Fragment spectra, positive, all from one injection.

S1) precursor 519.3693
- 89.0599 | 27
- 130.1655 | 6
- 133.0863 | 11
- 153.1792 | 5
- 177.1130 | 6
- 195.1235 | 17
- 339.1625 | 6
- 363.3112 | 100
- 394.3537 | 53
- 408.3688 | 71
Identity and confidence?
Small ions: 89.0599 C4H9O2+. RT = 5.2 min

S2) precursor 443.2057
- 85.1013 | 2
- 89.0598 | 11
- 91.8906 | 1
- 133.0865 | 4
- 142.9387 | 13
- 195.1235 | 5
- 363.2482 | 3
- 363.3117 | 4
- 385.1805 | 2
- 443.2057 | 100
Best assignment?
Mass differences fit SO3 to 363.2482. Small ions: 89.0598 C4H9O2+, 85.1013 C6H13+. Candidate ion formulas, none certain: C20H36KO8+ (66% of fragment height). RT = 5.2 min

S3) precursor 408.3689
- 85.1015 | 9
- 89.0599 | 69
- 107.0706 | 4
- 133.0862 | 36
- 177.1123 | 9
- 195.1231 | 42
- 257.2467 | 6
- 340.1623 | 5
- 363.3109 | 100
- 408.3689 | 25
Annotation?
Mass differences fit C2H7N to 363.3109. Fragments: 363.3109 C20H43O5+, 195.1231 C8H19O5+. Tentatively 2-[2-[2-(2-tetradecoxyethoxy)ethoxy]ethoxy]ethanol, CCCCCCCCCCCCCCOCCOCCOCCOCCO or a related isomer (C22H46O5, [M+NH4]+). RT = 5.2 min.
Possible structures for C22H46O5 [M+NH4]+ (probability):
  2-[2-[2-(2-tetradecoxyethoxy)ethoxy]ethoxy]ethanol, CCCCCCCCCCCCCCOCCOCCOCCOCCO, p=0.24
  something else, p=0.76

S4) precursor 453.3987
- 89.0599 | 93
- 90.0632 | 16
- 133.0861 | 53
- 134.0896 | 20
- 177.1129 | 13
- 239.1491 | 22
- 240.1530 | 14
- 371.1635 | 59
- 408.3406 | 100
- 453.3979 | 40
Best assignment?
Mass differences fit C2H7N to 408.3406. Tentative composition C24H54NO6+. What was isolated is the M+1 isotope of that ion. RT = 5.4 min

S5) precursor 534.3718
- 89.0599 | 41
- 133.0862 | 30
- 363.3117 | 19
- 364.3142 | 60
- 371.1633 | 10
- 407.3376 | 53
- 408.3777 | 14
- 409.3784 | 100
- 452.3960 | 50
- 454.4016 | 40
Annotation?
Small ions: 89.0599 C4H9O2+. RT = 5.4 min

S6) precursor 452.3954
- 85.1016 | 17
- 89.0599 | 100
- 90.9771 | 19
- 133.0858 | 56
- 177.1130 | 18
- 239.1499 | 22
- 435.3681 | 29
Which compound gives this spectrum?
Mass differences fit NH3 to 435.3681. Peaks explained: 435.3681 C24H51O6+, 239.1499 C10H23O6+, 85.1016 C6H13+. Likely CCCCCCCCCCCCCCOCCOCCOCCOCCOCCO or a close isomer (C24H50O6, [M+NH4]+). Likely class: Organooxygen compounds. RT = 8.1 min.
Possible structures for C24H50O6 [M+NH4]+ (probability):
  CCCCCCCCCCCCCCOCCOCCOCCOCCOCCO, p=0.72
  something else, p=0.28

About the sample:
Instrument: Q Exactive
Study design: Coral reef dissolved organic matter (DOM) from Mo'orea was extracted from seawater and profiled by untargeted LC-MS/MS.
Method: Q Exactive LC-MS/MS, PPL extract
Run type: blank
Project: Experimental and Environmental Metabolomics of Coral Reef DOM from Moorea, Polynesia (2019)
